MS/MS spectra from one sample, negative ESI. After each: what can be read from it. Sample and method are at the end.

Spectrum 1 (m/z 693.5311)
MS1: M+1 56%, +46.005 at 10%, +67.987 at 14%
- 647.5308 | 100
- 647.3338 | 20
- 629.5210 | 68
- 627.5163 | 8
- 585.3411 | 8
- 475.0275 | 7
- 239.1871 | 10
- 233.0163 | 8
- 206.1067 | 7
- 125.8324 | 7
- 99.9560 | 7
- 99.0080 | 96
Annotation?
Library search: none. Ranked ion formulas (unconfirmed): C40H74N2O5P- (score 0.12, explains 72%). Retention 427 s. Collision energy 35.

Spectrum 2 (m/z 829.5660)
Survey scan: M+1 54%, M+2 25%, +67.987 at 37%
- 701.5575 | 41
- 634.8713 | 16
- 590.2740 | 17
- 550.3939 | 14
- 522.3212 | 14
- 371.6807 | 17
- 344.2270 | 14
- 281.2464 | 19
- 273.1764 | 15
- 205.9397 | 12
- 194.9775 | 12
- 184.0948 | 13 = C7H15NNaO3-
- 160.9721 | 10
- 136.0193 | 10
- 130.9701 | 12
- 122.9099 | 12
- 112.9849 | 100 = C2H2NaO4-
Which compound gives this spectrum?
Ion formula probably C42H83N2NaO10P-. This ion alone may not settle the call. (p = 0.71). Retention 423 s. Collision energy 35.

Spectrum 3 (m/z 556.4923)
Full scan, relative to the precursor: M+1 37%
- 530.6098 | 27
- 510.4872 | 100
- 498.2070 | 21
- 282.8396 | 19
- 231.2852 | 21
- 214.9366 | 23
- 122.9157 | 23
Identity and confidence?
Ion formula probably C33H66NO5-. Some main peaks are unassigned, so the spectrum may be mixed. Retention 426 s. Collision energy 35.

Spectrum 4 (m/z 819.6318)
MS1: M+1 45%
- 819.6317 | 100 = C49H87O9- (precursor)
- 629.1191 | 5
- 555.3888 | 17 = C31H55O8-
- 403.9602 | 4
- 395.9659 | 4
- 356.1668 | 4
- 309.7642 | 4
- 281.2468 | 30 = C18H33O2-
- 273.1326 | 7 = C13H21O6-
- 265.9584 | 5
- 249.9992 | 4
- 217.1071 | 6 = C10H17O5-
- 199.0974 | 5 = C10H15O4-
- 183.2087 | 4
- 171.1014 | 5 = C9H15O3-
- 155.1067 | 15 = C9H15O2-
- 144.9035 | 3
- 139.0149 | 3
- 110.9210 | 3
- 110.8603 | 2
- 98.8735 | 2
What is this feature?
Ion formula probably C49H87O9-. Retention 424 s. Collision energy 35.

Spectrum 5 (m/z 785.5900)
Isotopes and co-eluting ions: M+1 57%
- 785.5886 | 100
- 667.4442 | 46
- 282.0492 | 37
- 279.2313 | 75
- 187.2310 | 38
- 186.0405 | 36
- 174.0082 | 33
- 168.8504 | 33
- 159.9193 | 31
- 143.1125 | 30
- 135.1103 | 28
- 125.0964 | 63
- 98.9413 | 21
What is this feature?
Composition C48H81O8-; not identified further. A better scan would help confirm this. Some main peaks are unassigned, so the spectrum may be mixed. Retention 421 s. Collision energy 35.

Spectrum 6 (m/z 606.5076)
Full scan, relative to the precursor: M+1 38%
- 590.2294 | 16
- 563.4276 | 16
- 560.5026 | 100 = C36H66NO3- (CH2O2 lost)
- 523.6940 | 15
- 409.4659 | 14
- 335.8978 | 14
- 200.9582 | 14
- 88.9196 | 15
Annotation?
Ion formula probably C37H68NO5-. (p = 0.75). Retention 429 s. Collision energy 35.

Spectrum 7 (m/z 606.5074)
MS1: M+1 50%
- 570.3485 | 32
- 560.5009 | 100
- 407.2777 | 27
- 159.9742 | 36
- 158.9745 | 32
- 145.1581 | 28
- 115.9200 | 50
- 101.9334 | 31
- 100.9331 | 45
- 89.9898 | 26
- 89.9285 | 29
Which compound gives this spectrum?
Ion formula probably C37H68NO5-. Some main peaks are unassigned, so the spectrum may be mixed. Retention 423 s. Collision energy 35.

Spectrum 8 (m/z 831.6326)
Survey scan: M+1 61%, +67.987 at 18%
- 831.6326 | 100 = C50H87O9- (precursor)
- 785.5906 | 60 = C48H81O8- (C2H6O lost)
- 778.3381 | 15
- 762.9045 | 20
- 755.6647 | 14
- 668.2514 | 16
- 567.3885 | 13 = C32H55O8-
- 523.3625 | 66 = C30H51O7-
- 330.1556 | 13
- 281.2471 | 45 = C18H33O2-
- 279.2315 | 92 = C18H31O2-
- 261.1323 | 13 = C12H21O6-
- 187.0970 | 22 = C9H15O4-
- 167.1066 | 16 = C10H15O2-
- 125.0964 | 47 = C8H13O-
- 116.8600 | 9
- 112.9849 | 17
- 106.0013 | 8
What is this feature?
Ion formula probably C50H87O9-. Retention 426 s. Collision energy 35.

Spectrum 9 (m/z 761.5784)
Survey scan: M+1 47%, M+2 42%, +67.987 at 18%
- 701.5571 | 100 = C39H78N2O6P- (C2H4O2 lost)
- 168.0419 | 13 = C4H11NO4P-
Annotation?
Probably PE-Cer 37:1;O2, C39H79N2O6P, as [M+CH3COO]-. (p = 0.71). Retention 425 s. Collision energy 35.

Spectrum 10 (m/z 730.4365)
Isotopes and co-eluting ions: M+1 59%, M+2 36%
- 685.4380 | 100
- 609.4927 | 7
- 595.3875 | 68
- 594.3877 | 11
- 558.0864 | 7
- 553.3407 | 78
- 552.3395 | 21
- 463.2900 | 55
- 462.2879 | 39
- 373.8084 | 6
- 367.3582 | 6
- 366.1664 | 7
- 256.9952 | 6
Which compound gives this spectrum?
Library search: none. Ranked ion formulas (unconfirmed): C37H64NO13- (score 0.22, explains 88%). Retention 421 s. Collision energy 35.

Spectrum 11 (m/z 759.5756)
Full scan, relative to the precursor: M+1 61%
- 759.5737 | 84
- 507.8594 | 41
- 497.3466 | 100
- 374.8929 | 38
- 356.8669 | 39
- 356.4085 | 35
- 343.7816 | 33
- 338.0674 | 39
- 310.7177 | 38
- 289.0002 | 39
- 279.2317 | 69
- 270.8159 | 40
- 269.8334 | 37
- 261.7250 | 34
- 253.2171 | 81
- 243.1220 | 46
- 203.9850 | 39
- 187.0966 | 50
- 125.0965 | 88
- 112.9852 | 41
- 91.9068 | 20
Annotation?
Ion formula probably C46H79O8-. A better scan would help confirm this. Retention 420 s. Collision energy 35.

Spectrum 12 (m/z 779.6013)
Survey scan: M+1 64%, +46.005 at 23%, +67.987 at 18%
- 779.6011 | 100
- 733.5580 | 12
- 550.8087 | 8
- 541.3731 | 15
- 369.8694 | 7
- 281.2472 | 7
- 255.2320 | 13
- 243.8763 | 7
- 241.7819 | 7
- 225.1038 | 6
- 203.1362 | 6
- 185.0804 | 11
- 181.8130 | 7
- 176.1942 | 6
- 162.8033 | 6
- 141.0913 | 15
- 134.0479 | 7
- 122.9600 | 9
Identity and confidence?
Composition C46H83O9-; not identified further. A better scan would help confirm this. Retention 425 s. Collision energy 35.

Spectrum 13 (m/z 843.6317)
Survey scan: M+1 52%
- 843.6313 | 100 = C51H87O9- (precursor)
- 675.1742 | 15
- 579.3887 | 18 = C33H55O8-
- 566.7853 | 14
- 488.3842 | 14
- 467.8776 | 14
- 448.8987 | 14
- 281.2462 | 28 = C18H33O2-
- 279.2300 | 20 = C18H31O2-
- 189.0792 | 13
- 179.1069 | 13 = C11H15O2-
- 112.9846 | 10
Which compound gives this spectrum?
Ion formula probably C51H87O9-. Retention 422 s. Collision energy 35.

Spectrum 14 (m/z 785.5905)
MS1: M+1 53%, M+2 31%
- 785.5912 | 74 = C48H81O8- (precursor)
- 653.0338 | 21
- 523.3624 | 100 = C30H51O7-
- 518.1837 | 19
- 475.4717 | 21
- 284.0762 | 16
- 279.2315 | 98 = C18H31O2-
- 190.8819 | 14
- 187.0967 | 39 = C9H15O4-
- 139.0060 | 18
- 125.0963 | 62 = C8H13O-
- 116.0460 | 11
- 110.9726 | 10
- 99.0193 | 10
- 97.9021 | 10
- 97.0650 | 9 = C6H9O-
- 95.0812 | 9
What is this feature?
Ion formula probably C48H81O8-. Retention 427 s. Collision energy 35.

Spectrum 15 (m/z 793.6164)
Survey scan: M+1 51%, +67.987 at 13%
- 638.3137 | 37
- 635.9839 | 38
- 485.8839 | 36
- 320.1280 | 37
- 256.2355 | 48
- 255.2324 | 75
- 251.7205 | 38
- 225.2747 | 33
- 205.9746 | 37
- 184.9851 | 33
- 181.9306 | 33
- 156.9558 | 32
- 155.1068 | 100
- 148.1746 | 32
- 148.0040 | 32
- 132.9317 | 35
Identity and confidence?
Composition C47H85O9-; not identified further. A better scan would help confirm this. Some main peaks are unassigned, so the spectrum may be mixed. Retention 425 s. Collision energy 35.

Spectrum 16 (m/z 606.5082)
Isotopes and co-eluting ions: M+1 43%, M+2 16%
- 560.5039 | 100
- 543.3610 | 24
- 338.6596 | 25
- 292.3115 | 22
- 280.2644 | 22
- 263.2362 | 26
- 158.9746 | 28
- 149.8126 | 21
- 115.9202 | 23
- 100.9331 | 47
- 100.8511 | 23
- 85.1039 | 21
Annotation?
Ion formula probably C37H68NO5-. Some main peaks are unassigned, so the spectrum may be mixed. Retention 426 s. Collision energy 35.

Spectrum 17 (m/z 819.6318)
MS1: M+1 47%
- 819.6326 | 100 = C49H87O9- (precursor)
- 759.5989 | 4
- 654.6907 | 4
- 555.3877 | 13 = C31H55O8-
- 291.1441 | 3 = C13H23O7-
- 281.2469 | 36 = C18H33O2-
- 255.2315 | 9 = C16H31O2-
- 217.1065 | 3 = C10H17O5-
- 191.7958 | 3
- 181.1223 | 6 = C11H17O2-
- 171.1015 | 5 = C9H15O3-
- 155.1068 | 14 = C9H15O2-
- 150.0351 | 2
- 110.9199 | 2
- 93.1310 | 1
- 91.0725 | 2
What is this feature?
Ion formula probably C49H87O9-. Retention 427 s. Collision energy 35.

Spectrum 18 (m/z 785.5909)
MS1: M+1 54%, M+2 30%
- 785.5913 | 100 = C48H81O8- (precursor)
- 525.3763 | 32 = C30H53O7-
- 523.3624 | 77 = C30H51O7-
- 281.2470 | 46 = C18H33O2-
- 279.2310 | 75 = C18H31O2-
- 277.2169 | 25 = C18H29O2-
- 270.1381 | 19
- 263.0735 | 18
- 187.0965 | 38 = C9H15O4-
- 125.0964 | 51 = C8H13O-
- 124.8954 | 18
- 100.9463 | 12
- 98.0981 | 10
- 94.9032 | 10
- 93.9255 | 9
- 93.0691 | 11 = C7H9-
Which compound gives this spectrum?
Ion formula probably C48H81O8-. Retention 430 s. Collision energy 35.

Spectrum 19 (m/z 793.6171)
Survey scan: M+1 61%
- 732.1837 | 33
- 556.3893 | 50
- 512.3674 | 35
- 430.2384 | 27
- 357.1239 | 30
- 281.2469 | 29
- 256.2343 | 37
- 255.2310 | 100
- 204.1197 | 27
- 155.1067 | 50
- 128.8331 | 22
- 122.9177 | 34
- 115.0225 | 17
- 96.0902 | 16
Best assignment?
Composition C47H85O9-; not identified further. A better scan would help confirm this. Some main peaks are unassigned, so the spectrum may be mixed. Retention 429 s. Collision energy 35.

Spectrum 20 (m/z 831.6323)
- 831.6299 | 100 = C50H87O9- (precursor)
- 785.5870 | 32 = C48H81O8- (C2H6O lost)
- 703.5660 | 25
- 281.2478 | 48 = C18H33O2-
- 270.1450 | 18
- 241.0315 | 15
- 185.1178 | 18 = C10H17O3-
- 157.1219 | 15 = C9H17O2-
- 125.0963 | 29 = C8H13O-
- 112.9848 | 69
- 111.9664 | 11
- 107.1454 | 8
- 90.0151 | 8
Identity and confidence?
Composition C50H87O9-; not identified further. Likely class: Glycerolipids. A better scan would help confirm this. (p = 0.95) The spectrum may be mixed. Retention 420 s. Collision energy 35.

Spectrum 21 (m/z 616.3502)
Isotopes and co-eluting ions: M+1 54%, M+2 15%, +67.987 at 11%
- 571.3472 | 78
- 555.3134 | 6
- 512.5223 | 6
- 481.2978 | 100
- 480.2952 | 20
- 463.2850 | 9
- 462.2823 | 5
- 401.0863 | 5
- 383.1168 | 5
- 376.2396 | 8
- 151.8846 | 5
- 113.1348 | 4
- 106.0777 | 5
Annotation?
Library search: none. Ranked ion formulas (unconfirmed): C34H50NO9- (score 0.19, explains 77%). Retention 421 s. Collision energy 35.

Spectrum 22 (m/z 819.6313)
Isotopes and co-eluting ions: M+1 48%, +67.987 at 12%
- 819.6323 | 100 = C49H87O9- (precursor)
- 759.5985 | 20
- 701.5583 | 12 = C40H77O9-
- 555.3877 | 22 = C31H55O8-
- 484.0189 | 7
- 281.2469 | 36 = C18H33O2-
- 274.9186 | 6
- 250.8243 | 6
- 217.8616 | 6
- 187.2417 | 6
- 155.1069 | 24 = C9H15O2-
- 137.1420 | 5
- 130.8951 | 5
- 129.0321 | 5
- 106.9097 | 4
- 103.0114 | 3
- 102.9562 | 12
Annotation?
Ion formula probably C49H87O9-. Retention 420 s. Collision energy 35.

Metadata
Species: Homo sapiens
Mass spectrometer: Obitrap ID-X Tribrid
Sample: method: HILIC, negative ESI, metabolomics; clinical group: deceased body donor; decomposition stage: Fresh; material: tibial bone; time: 2-10 days (fresh, pre-placement)
Data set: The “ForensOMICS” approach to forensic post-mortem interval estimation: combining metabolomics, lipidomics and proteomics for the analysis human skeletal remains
